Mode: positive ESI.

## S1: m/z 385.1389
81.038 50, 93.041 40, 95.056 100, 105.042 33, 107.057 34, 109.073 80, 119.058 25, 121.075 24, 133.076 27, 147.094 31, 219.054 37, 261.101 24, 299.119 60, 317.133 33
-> By mass alone: 133.076 C8H9N2+. It comes off at 295 s.

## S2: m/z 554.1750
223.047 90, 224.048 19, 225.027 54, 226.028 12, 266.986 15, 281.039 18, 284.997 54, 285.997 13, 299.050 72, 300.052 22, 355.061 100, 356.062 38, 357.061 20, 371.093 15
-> Best ion formula, uncertain: C26H29ClN7O3S+. Another ion of the same compound would help confirm this. It comes off at 299 s.

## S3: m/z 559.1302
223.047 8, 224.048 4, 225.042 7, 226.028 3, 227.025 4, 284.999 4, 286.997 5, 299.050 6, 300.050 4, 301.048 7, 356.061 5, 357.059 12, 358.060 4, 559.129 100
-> Best ion formula, uncertain: C26H25ClN6NaO3S+. A better scan would help confirm this. It comes off at 300 s.
Candidates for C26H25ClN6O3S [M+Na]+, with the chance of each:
0.08 N#CCCN(C1CCCC1)S(=O)(=O)c1ccc(Nc2ncc3c(n2)-c2ccc(Cl)cc2NC(=O)C3)cc1
0.03 [C-]#[N+]CCN(C1CCCC1)S(=O)(=O)c1ccc(Nc2ncc3c(n2)-c2ccc(Cl)cc2NC(=O)C3)cc1
0.89 other

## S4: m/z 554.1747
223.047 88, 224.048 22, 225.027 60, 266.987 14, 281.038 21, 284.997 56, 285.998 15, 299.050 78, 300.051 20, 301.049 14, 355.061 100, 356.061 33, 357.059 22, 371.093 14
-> Best ion formula, uncertain: C26H29ClN7O3S+. Another ion of the same compound would help confirm this. It comes off at 300 s.

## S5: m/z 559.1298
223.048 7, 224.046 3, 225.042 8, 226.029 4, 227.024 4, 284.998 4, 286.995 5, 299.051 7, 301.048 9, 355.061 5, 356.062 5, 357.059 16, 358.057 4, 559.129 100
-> Best ion formula, uncertain: C26H25ClN6NaO3S+. A better scan would help confirm this. It comes off at 301 s.
Candidates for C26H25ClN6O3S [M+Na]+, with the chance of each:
0.08 N#CCCN(C1CCCC1)S(=O)(=O)c1ccc(Nc2ncc3c(n2)-c2ccc(Cl)cc2NC(=O)C3)cc1
0.03 [C-]#[N+]CCN(C1CCCC1)S(=O)(=O)c1ccc(Nc2ncc3c(n2)-c2ccc(Cl)cc2NC(=O)C3)cc1
0.89 other

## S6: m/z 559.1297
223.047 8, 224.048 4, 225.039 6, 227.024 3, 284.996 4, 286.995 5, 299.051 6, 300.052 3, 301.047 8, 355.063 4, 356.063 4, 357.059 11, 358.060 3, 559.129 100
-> Best ion formula, uncertain: C26H25ClN6NaO3S+. A better scan would help confirm this. It comes off at 303 s.
Candidates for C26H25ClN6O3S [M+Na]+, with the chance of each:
0.08 N#CCCN(C1CCCC1)S(=O)(=O)c1ccc(Nc2ncc3c(n2)-c2ccc(Cl)cc2NC(=O)C3)cc1
0.03 [C-]#[N+]CCN(C1CCCC1)S(=O)(=O)c1ccc(Nc2ncc3c(n2)-c2ccc(Cl)cc2NC(=O)C3)cc1
0.89 other

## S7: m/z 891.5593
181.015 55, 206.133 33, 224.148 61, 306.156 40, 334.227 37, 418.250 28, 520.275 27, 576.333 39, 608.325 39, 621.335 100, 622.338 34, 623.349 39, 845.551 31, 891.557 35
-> Losses from the precursor: CH2O2 to 845.551. It comes off at 303 s.

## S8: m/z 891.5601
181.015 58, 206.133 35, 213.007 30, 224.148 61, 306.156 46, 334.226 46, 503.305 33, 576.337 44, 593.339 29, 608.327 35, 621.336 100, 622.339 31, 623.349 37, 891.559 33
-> No annotation. It comes off at 306 s.

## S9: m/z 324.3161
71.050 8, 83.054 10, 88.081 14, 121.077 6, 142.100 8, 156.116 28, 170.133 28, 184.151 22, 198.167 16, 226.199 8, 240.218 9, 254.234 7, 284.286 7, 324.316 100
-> No confident match or formula. It comes off at 306 s.

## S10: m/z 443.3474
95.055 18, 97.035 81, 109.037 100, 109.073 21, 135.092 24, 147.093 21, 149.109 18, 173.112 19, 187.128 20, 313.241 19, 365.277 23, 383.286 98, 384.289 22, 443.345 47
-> By mass alone: 135.092 C8H11N2+. It comes off at 307 s.

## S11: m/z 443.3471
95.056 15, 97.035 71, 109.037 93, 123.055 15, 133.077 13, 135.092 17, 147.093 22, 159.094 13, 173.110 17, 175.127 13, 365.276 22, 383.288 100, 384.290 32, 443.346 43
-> By mass alone: 135.092 C8H11N2+, 133.077 C8H9N2+, 123.055 C6H7N2O+. It comes off at 308 s.

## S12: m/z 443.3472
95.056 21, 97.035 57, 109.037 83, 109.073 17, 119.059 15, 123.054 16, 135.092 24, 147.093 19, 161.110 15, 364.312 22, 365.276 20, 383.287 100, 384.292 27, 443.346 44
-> By mass alone: 135.092 C8H11N2+. It comes off at 312 s.

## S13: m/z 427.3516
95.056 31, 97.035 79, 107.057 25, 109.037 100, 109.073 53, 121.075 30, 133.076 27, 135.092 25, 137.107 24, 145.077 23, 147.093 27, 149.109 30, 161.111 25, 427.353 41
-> By mass alone: 137.107 C8H13N2+, 135.092 C8H11N2+, 133.076 C8H9N2+. It comes off at 313 s.

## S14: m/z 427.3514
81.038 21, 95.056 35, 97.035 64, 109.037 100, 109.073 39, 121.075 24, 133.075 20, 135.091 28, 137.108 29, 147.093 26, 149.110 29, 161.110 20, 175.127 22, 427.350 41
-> By mass alone: 135.091 C8H11N2+. It comes off at 315 s.

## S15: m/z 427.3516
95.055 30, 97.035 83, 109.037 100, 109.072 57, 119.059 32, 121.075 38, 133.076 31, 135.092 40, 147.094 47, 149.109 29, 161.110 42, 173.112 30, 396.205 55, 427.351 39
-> By mass alone: 135.092 C8H11N2+, 133.076 C8H9N2+. It comes off at 316 s.

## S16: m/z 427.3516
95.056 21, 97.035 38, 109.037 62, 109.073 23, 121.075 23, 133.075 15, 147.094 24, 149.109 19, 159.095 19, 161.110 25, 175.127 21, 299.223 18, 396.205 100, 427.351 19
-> By mass alone: 133.075 C8H9N2+. It comes off at 318 s.

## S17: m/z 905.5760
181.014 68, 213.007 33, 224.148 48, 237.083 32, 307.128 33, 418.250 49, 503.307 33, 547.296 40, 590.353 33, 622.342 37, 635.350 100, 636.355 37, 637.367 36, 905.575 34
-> Unknown. It comes off at 319 s.

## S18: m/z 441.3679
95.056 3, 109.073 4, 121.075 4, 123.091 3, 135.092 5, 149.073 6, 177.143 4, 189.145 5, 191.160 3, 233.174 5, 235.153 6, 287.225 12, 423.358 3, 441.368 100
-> Losses from the precursor: H2O to 423.358. By mass alone: 135.092 C8H11N2+. It comes off at 329 s.

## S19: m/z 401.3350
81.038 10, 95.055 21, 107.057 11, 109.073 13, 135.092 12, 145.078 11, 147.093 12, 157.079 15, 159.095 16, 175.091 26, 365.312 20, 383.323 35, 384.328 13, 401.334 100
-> Losses from the precursor: H2O to 383.323, 2 H2O to 365.312. By mass alone: 135.092 C8H11N2+. It comes off at 331 s.

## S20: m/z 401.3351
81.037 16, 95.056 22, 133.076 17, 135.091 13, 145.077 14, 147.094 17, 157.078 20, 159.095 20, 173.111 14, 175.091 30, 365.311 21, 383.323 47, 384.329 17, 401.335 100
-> Losses from the precursor: H2O to 383.323. By mass alone: 135.091 C8H11N2+, 133.076 C8H9N2+. It comes off at 334 s.

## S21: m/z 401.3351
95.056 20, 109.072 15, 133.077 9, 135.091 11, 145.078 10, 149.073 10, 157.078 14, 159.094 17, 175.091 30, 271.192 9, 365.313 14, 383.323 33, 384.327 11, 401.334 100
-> Losses from the precursor: H2O to 383.323, 2 H2O to 365.313. By mass alone: 135.091 C8H11N2+. It comes off at 336 s.

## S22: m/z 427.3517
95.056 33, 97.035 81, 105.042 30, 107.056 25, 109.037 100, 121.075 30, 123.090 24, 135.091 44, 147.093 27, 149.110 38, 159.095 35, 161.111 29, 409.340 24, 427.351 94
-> Losses from the precursor: H2O to 409.340. By mass alone: 135.091 C8H11N2+. It comes off at 336 s.

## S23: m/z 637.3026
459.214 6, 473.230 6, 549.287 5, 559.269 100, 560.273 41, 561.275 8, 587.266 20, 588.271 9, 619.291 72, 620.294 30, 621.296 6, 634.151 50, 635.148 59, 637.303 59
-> Best ion formula, uncertain: C37H41N4O6+. It comes off at 337 s.

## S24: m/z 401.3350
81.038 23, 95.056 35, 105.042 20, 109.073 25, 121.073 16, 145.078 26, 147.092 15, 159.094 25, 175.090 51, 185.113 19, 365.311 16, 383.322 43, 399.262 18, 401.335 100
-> By mass alone: 147.092 C9H11N2+. It comes off at 338 s.

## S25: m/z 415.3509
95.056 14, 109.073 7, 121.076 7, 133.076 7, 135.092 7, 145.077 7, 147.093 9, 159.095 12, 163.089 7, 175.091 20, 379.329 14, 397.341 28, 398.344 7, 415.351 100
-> Losses from the precursor: H2O to 397.341, 2 H2O to 379.329. By mass alone: 135.092 C8H11N2+, 133.076 C8H9N2+, 121.076 C7H9N2+. It comes off at 346 s.

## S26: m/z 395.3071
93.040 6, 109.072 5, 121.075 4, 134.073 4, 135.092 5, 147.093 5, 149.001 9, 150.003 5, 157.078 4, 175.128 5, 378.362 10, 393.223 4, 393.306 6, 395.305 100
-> By mass alone: 135.092 C8H11N2+. It comes off at 346 s.

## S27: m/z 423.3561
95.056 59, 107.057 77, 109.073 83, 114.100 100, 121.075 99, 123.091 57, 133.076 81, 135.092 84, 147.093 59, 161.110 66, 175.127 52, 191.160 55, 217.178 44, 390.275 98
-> By mass alone: 135.092 C8H11N2+, 133.076 C8H9N2+. It comes off at 348 s.

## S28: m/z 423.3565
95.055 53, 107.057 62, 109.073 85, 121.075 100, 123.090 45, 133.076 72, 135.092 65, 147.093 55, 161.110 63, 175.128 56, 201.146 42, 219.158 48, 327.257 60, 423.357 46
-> By mass alone: 135.092 C8H11N2+, 133.076 C8H9N2+. It comes off at 356 s.

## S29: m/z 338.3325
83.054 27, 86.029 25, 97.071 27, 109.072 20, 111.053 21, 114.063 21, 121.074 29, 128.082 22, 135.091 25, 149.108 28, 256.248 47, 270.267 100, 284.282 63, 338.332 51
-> By mass alone: 135.091 C8H11N2+, 128.082 C5H10N3O+. It comes off at 360 s.

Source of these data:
Organism or sample type: Lyngbya sp.
Instrument: impact HD
Setting: Papua New Guinea
Latitude and longitude as deposited: 10.26 S, 150.77 E
Material: cyanobacterial biomass
Extract: dichloromethane-methanol (2:1)
Shrimp association: shrimp
Project: Moorena bouillonii extracts
